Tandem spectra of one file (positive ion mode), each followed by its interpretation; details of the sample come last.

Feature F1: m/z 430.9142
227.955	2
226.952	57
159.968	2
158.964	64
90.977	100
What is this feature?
Reads as salt cluster ion (C6H6O12Na7+). Retention 9.6 min.

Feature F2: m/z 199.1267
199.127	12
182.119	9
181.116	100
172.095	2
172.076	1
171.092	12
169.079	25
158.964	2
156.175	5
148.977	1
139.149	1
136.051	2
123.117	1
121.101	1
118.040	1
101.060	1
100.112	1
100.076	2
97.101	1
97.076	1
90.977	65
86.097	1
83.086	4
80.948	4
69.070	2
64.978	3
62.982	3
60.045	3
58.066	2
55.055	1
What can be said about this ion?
Precursor loses H2O to 181.116. Retention 9.6 min.

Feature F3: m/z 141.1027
141.103	26	C7H13N2O+ (precursor)
123.092	1
118.968	2
116.972	1
101.107	1
101.071	3
100.112	32
100.095	6
100.076	8	C5H10NO+ loss of C2H3N
99.092	100	C5H11N2+ loss of C2H2O
98.097	7	C6H12N+ loss of HNCO
95.060	1
90.977	3
84.081	1
83.086	16	C6H11+ loss of CH2N2O
83.061	3
83.049	2
82.065	32	C5H8N+ loss of C2H5NO
81.034	1
74.097	2
72.081	1
71.061	1
70.065	2
60.045	12	C2H6NO+ loss of C5H7N
59.061	9	C2H7N2+ loss of C5H6O
58.066	15	C3H8N+ loss of C4H5NO
55.055	4
What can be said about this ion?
Likely formula C7H12N2O ([M+H]+, ion C7H13N2O+). Retention 9.6 min.

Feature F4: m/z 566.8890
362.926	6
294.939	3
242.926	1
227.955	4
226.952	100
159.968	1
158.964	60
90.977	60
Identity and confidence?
Likely inorganic or metal-containing ion. Retention 9.7 min.

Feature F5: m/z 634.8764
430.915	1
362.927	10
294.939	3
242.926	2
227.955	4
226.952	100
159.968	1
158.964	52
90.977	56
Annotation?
Likely inorganic or metal-containing ion. Retention 9.7 min.

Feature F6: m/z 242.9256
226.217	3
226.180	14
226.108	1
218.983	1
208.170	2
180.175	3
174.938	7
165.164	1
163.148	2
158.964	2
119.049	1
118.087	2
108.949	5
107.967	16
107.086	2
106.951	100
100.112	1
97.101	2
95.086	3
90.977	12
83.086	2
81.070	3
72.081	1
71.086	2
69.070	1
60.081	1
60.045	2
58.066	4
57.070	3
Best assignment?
Reads as salt cluster ion (C3HO4F3Na2K+). Retention 9.7 min.

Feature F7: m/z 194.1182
194.118	100	C11H16NO2+ (precursor)
178.991	2
172.978	10
167.972	2
155.975	2
153.033	2
152.144	5
149.962	10
148.113	1
144.983	2
143.975	2
142.967	2
140.952	2
136.121	4
136.048	4
135.117	44	C10H15+ loss of CHNO2
135.044	47	C8H7O2+ loss of C3H9N
133.086	6
131.951	4
130.017	10
126.972	5
125.965	6
119.951	2
109.102	2
107.086	4	C8H11+ loss of C3H5NO2
107.071	2
107.049	2
103.956	2
102.948	3
93.070	5	C7H9+
89.060	22
85.946	2
83.930	2
60.045	6	C2H6NO+
59.073	2
58.066	15	C3H8N+
Identity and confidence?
Tentative composition C11H16NO2+. Retention 9.7 min.
Structure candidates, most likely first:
- (3-carboxyphenyl)methyl-trimethylazanium, C[N+](C)(C)Cc1cccc(C(=O)O)c1 as [M]+ 0.30
- (4-carboxyphenyl)methyl-trimethylazanium, C[N+](C)(C)Cc1ccc(C(=O)O)cc1 as [M]+ 0.17
- 1,3-Benzodioxolylbutanamine, CCC(N)Cc1ccc2c(c1)OCO2 as [M+H]+ 0.07
- none of these 0.46

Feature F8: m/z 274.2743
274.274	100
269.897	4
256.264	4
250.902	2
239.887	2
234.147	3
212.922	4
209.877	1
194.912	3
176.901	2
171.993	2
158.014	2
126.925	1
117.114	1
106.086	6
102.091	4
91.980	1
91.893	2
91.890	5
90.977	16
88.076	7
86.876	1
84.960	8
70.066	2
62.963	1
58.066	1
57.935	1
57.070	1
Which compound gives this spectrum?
Tentative composition C16H36NO2+. Retention 9.7 min.

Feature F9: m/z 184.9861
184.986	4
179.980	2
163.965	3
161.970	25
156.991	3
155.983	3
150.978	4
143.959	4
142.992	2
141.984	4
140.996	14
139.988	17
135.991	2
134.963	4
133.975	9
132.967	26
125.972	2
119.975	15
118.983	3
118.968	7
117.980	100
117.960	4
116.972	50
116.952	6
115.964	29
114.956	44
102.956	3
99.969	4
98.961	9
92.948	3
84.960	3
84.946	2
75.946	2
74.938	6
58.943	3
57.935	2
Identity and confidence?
Likely inorganic or metal-containing ion. Retention 9.7 min.

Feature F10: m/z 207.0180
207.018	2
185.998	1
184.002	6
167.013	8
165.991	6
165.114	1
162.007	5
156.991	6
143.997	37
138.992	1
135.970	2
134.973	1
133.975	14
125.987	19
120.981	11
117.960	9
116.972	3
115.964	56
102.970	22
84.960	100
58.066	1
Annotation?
Likely inorganic or metal-containing ion. Retention 9.7 min.

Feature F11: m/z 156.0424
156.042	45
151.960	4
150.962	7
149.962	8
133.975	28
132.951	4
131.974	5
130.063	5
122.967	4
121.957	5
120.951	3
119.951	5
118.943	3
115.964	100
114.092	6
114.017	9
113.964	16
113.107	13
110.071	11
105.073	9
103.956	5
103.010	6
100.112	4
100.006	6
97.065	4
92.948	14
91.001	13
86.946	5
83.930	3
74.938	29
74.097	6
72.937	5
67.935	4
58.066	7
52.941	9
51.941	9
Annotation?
Likely inorganic or metal-containing ion. This scan alone may not settle the call. Retention 9.7 min.

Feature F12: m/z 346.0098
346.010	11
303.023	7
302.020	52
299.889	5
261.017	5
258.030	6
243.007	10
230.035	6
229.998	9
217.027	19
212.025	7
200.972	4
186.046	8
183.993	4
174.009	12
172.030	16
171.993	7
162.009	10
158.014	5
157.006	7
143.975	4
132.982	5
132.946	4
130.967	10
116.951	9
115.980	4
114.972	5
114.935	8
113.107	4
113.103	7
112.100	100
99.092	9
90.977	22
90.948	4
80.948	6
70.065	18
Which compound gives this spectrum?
Reads as iron adduct ion (FeC10H14N2O8+). This scan alone may not settle the call. Retention 9.7 min.

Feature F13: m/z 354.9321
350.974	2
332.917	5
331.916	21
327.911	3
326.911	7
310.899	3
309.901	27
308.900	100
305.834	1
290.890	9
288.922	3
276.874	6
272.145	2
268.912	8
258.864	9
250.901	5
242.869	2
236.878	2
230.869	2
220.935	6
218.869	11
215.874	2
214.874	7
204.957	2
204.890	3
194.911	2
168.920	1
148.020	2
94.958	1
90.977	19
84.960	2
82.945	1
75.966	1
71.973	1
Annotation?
Likely inorganic or metal-containing ion. Retention 9.7 min.

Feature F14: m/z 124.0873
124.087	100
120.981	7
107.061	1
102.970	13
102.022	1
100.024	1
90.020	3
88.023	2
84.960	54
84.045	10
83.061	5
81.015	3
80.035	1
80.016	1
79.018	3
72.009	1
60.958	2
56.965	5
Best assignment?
Ion formula C6H10N3+; adduct and structure open. Possibly formed in the source. Retention 9.7 min.

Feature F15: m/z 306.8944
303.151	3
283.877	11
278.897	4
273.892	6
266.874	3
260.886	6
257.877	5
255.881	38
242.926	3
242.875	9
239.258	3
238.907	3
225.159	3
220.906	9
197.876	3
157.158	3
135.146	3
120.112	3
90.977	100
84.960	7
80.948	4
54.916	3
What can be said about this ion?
Likely inorganic or metal-containing ion. Retention 9.7 min.

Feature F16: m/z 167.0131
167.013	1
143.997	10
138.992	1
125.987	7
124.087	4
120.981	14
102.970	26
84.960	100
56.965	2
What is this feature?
Likely inorganic or metal-containing ion. Retention 9.7 min.

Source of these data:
Source: Rattus norvegicus
Acquired on: Q Exactive
Time: baseline
Sex: male
Title: Nicotine Feeding Response Metabolomics
